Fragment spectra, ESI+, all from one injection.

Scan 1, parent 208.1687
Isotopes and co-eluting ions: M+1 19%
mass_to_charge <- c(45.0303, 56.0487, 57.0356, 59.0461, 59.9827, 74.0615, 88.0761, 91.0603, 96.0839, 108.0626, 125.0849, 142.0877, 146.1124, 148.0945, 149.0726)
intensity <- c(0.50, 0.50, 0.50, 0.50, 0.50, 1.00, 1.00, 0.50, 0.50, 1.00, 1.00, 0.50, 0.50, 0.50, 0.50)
Ion formula probably C13H22NO+. This ion alone may not settle the call. Much of the strong signal is not assigned to this ion. Retention time: 113 s.

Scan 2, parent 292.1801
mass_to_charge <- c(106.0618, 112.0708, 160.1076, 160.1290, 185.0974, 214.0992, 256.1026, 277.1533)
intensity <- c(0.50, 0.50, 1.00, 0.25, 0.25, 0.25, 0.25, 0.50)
Ion formula probably C19H22N3+. Much of the strong signal is not assigned to this ion. Retention time: 115 s.

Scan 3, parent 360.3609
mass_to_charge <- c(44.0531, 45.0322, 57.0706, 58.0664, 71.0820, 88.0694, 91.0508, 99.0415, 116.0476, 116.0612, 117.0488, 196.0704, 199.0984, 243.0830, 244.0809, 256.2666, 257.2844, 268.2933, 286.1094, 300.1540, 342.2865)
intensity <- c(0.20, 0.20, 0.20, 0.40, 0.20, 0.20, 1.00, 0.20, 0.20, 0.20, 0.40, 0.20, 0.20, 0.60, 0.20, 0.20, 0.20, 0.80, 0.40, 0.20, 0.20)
Ion formula C25H46N+; adduct and structure open. Much of the strong signal is not assigned to this ion. The spectrum may be mixed. Retention time: 111 s.

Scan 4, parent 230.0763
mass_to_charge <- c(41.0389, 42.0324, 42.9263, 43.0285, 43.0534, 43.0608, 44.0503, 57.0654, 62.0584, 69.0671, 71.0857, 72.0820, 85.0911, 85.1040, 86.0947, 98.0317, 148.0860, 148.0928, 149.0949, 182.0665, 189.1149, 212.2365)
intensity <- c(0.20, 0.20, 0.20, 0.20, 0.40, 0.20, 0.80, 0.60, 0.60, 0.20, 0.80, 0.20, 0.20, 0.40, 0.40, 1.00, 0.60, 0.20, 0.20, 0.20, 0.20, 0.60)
Fragments with one fitting formula: 72.0820 C4H10N+, 44.0503 C2H6N+, 43.0534 C3H7+, 42.0324 C2H4N+, 41.0389 C3H5+. Formula: undetermined. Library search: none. The spectrum may be mixed. Retention time: 114 s.

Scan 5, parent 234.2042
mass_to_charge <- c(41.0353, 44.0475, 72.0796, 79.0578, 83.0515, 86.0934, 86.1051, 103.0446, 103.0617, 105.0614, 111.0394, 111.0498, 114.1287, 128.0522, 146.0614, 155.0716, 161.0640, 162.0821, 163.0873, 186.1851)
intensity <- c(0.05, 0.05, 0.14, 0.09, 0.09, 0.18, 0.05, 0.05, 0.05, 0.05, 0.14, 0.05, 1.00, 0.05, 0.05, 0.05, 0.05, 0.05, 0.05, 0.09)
annotation <- c(NA, NA, "C4H10N+", NA, NA, NA, NA, NA, NA, NA, NA, NA, "C7H16N+", NA, NA, NA, NA, NA, NA, "C11H24NO+ (loss of CH4O2)")
Ion formula probably C12H28NO3+. This scan alone may not settle the call. (p = 0.84). Retention time: 114 s.
Candidates for C12H27NO3 [M+H]+, with the chance of each: N,N-bis(2-hydroxyethyl)octan-1-amine oxide, CCCCCCCC[N+]([O-])(CCO)CCO, p=0.38 | none of these, p=0.62

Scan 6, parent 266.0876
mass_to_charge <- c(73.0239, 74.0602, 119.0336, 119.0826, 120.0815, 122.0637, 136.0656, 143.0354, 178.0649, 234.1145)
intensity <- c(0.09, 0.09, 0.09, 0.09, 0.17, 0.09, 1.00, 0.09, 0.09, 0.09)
[M+H]+ of C10H11N5O4; best candidate, uncertain: Adenosine dialdehyde, Nc1ncnc2c1ncn2C(C=O)OC(C=O)CO. Much of the strong signal is not assigned to this ion. Retention time: 111 s.

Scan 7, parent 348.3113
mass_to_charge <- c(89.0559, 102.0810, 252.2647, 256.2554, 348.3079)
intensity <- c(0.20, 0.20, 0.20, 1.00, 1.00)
Ion formula C19H42NO4+; adduct and structure open. This scan alone may not settle the call. Retention time: 111 s.

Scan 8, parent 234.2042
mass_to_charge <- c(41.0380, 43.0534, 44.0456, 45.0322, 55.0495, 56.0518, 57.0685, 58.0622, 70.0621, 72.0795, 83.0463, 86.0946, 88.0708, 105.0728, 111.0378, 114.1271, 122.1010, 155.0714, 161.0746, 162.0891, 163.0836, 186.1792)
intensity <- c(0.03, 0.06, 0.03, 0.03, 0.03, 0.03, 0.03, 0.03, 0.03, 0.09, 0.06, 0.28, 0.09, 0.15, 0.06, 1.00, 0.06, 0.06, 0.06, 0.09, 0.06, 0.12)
annotation <- c(NA, "C3H7+", NA, NA, NA, NA, NA, NA, NA, "C4H10N+", NA, NA, NA, NA, NA, "C7H16N+", NA, NA, NA, NA, NA, NA)
Ion formula probably C12H28NO3+. This scan alone may not settle the call. (p = 0.79). Retention time: 112 s.
Candidates for C12H27NO3 [M+H]+, with the chance of each: N,N-bis(2-hydroxyethyl)octan-1-amine oxide, CCCCCCCC[N+]([O-])(CCO)CCO, p=0.38 | none of these, p=0.62

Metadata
Species: Homo sapiens
Mass spectrometer: ABI Sciex 6600 TripleTOF
Study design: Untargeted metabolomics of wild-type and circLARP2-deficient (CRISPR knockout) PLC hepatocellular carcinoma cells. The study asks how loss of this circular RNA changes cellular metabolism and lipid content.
Genotype: circLARP2 knockout
Material: Cultured cells
Strain: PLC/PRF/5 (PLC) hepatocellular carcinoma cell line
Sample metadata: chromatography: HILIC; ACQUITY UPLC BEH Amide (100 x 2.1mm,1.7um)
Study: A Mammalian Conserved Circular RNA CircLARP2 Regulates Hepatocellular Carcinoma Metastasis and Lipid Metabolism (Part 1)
